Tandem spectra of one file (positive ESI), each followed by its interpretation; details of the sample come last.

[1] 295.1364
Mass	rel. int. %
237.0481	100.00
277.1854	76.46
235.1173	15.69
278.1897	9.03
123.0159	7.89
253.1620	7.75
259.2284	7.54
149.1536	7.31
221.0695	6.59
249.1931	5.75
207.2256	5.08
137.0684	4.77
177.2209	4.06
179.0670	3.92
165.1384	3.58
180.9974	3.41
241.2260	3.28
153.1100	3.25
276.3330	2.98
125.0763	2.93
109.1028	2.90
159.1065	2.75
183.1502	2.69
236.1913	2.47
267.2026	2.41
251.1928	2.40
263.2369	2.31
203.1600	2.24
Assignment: Reads as siloxane background ion. This scan alone may not settle the call. Estimated probability 0.92. RT = 4730 s

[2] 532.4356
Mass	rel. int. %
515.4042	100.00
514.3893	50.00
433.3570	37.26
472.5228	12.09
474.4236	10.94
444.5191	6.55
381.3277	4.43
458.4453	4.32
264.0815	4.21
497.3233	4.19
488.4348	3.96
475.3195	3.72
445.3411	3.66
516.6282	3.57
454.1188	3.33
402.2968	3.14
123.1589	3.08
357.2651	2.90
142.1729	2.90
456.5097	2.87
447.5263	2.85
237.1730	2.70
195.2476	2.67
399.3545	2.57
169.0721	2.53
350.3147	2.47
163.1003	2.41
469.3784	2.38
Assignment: Tentative composition C33H58NO4+. RT = 4737 s

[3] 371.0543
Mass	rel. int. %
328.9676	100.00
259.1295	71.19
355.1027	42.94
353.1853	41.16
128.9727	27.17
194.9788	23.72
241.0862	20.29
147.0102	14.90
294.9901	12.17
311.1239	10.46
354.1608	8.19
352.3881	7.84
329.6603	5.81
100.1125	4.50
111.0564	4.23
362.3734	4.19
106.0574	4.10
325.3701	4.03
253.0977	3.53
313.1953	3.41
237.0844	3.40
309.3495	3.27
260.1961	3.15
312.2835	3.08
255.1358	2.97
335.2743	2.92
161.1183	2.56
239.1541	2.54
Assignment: Reads as metal adduct ion. This scan alone may not settle the call. Estimated probability 0.76. RT = 4741 s

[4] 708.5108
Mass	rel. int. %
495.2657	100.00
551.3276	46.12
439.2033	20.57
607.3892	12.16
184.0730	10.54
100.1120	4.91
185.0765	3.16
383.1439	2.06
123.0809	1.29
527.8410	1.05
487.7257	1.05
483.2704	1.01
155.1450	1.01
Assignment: Ranked ion formulas (unconfirmed): C44H71NO4P+ (85% of fragment height). RT = 4741 s

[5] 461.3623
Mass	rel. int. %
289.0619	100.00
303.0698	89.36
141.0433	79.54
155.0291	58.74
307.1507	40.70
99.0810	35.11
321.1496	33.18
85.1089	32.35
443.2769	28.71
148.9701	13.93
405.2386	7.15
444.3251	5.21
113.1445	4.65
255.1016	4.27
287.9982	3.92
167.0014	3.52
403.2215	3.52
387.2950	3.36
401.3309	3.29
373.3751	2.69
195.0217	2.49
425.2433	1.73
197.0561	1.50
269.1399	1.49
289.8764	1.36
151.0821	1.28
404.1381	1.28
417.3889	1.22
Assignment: The ion is C29H49O4+. This scan alone may not settle the call. Some main peaks are unassigned, so the spectrum may be mixed. RT = 4746 s

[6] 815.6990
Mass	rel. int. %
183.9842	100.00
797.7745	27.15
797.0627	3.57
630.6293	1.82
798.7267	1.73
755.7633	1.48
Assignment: Tentative composition C47H96N2O6P+. This scan alone may not settle the call. Some main peaks are unassigned, so the spectrum may be mixed. RT = 4747 s

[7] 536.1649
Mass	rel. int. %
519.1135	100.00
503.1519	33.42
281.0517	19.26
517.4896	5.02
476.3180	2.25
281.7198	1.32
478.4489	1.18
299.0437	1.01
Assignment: Reads as siloxane background ion. This scan alone may not settle the call. Estimated probability 0.93. RT = 4749 s

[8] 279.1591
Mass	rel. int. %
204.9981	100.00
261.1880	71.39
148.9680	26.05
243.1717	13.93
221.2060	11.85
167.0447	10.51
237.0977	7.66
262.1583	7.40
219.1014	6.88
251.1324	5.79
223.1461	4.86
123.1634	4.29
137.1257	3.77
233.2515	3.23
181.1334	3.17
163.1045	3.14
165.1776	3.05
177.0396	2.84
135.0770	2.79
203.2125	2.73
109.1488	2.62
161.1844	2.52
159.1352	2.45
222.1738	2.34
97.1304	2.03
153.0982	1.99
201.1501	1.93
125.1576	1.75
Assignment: The ion is C16H23O4+. This scan alone may not settle the call. Some main peaks are unassigned, so the spectrum may be mixed. RT = 4754 s

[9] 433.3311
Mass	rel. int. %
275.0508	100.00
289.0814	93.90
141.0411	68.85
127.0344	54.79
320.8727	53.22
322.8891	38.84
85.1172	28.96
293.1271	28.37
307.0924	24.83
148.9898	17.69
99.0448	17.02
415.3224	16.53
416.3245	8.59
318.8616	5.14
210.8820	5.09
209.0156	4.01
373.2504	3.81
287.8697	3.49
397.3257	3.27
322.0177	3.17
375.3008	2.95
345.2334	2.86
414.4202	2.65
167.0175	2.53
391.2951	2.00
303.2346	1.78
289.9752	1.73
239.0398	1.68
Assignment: Tentative composition C27H45O4+. Some main peaks are unassigned, so the spectrum may be mixed. RT = 4763 s

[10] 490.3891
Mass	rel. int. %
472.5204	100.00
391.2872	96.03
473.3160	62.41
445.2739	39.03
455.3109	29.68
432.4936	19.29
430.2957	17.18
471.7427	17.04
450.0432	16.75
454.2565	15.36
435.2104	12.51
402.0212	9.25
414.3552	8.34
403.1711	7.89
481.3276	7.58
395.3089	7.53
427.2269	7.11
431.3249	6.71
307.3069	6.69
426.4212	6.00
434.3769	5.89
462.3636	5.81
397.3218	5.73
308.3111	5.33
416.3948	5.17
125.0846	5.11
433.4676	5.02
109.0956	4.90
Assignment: Tentative composition C30H52NO4+. This scan alone may not settle the call. Some main peaks are unassigned, so the spectrum may be mixed. RT = 4770 s

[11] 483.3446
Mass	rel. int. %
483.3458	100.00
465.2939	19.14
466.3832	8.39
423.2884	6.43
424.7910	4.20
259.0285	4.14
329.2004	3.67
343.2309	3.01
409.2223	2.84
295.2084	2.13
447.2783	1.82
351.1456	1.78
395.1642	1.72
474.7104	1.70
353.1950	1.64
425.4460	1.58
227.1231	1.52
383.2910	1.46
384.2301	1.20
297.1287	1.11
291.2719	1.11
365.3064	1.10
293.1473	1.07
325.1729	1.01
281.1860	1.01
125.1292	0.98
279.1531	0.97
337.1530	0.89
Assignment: Tentative composition C29H48NaO4+. This ion alone may not settle the call. RT = 4775 s

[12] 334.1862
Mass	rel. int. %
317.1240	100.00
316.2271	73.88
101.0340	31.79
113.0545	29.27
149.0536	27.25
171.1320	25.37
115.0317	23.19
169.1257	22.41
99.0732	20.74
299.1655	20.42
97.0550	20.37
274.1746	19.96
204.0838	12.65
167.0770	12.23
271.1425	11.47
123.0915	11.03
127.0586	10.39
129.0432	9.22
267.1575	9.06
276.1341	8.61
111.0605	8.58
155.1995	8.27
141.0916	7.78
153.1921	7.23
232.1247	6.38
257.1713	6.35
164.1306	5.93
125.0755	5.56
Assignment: Small ions: 141.0916 C8H13O2+, 123.0915 C7H11N2+, 101.0340 C3H5N2O2+. RT = 4779 s

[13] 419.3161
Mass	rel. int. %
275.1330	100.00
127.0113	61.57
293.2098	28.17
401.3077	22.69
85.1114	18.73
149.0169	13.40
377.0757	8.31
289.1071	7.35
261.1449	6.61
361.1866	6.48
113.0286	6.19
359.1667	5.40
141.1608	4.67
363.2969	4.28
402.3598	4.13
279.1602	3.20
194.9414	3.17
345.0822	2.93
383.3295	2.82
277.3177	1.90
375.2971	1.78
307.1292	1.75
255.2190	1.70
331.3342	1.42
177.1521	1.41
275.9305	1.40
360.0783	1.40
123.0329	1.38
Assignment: Tentative composition C26H43O4+. This scan alone may not settle the call. Some main peaks are unassigned, so the spectrum may be mixed. RT = 4785 s

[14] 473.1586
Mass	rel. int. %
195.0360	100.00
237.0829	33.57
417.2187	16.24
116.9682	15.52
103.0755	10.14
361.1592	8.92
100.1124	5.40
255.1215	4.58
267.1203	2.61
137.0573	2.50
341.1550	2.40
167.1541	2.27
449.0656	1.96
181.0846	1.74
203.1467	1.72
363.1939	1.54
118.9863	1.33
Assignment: Small ions: 103.0755 C5H11O2+, 100.1124 C6H14N+. RT = 4800 s

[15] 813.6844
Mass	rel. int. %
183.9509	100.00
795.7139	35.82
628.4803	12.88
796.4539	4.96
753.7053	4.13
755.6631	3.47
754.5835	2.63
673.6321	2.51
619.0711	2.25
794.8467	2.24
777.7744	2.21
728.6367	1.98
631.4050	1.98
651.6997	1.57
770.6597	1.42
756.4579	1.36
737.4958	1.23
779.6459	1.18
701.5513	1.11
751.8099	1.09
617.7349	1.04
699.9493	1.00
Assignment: Tentative composition C47H94N2O6P+. This scan alone may not settle the call. Some main peaks are unassigned, so the spectrum may be mixed. RT = 4802 s

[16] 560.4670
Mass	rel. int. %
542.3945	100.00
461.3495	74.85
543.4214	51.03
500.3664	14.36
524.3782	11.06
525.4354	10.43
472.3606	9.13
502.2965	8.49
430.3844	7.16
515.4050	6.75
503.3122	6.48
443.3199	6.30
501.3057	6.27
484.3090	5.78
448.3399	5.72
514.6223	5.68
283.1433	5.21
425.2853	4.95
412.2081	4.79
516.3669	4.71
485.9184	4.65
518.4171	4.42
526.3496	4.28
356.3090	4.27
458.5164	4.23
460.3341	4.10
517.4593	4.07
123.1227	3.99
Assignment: Tentative composition C35H62NO4+. This scan alone may not settle the call. RT = 4804 s

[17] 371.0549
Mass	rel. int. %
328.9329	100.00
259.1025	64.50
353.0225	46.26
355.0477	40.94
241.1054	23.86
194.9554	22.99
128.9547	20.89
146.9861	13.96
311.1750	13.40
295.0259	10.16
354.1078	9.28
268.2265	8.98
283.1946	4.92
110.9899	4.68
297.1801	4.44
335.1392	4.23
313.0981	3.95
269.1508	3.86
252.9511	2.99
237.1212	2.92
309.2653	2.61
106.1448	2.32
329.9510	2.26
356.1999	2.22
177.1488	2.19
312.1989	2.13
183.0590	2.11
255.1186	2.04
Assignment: Reads as metal adduct ion. This scan alone may not settle the call. Estimated probability 0.76. RT = 4806 s

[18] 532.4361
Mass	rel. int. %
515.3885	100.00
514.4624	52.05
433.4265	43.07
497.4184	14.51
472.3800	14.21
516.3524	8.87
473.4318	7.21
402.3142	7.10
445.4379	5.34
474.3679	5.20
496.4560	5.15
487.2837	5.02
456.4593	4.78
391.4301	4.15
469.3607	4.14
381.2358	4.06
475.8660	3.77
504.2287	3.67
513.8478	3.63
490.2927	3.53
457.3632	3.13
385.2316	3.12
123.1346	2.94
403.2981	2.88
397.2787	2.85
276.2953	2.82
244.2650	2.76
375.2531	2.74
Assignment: Tentative composition C33H58NO4+. This scan alone may not settle the call. RT = 4807 s

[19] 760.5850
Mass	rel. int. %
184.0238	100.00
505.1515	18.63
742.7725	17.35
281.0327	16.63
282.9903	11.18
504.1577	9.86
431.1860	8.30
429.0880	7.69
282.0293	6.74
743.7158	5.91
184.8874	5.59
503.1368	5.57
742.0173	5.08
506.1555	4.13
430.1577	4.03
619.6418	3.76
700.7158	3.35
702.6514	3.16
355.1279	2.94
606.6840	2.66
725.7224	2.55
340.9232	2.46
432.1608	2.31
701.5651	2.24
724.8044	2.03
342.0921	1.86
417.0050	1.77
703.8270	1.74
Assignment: Probably PC 34:1, C42H82NO8P, as [M+H]+. Estimated probability 0.76. RT = 4810 s.
Assigned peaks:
- 184.0238 C7H6NO5+

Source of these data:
Species: Mus musculus
Acquired on: LTQ Orbitrap Velos Pro
Study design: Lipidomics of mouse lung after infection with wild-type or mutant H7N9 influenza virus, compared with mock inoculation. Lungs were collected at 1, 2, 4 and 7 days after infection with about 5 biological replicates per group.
This injection: method: lipidomics LC-MS/MS positive mode, LTQ Orbitrap Velos Pro; material: lung; time: 4 days
Title: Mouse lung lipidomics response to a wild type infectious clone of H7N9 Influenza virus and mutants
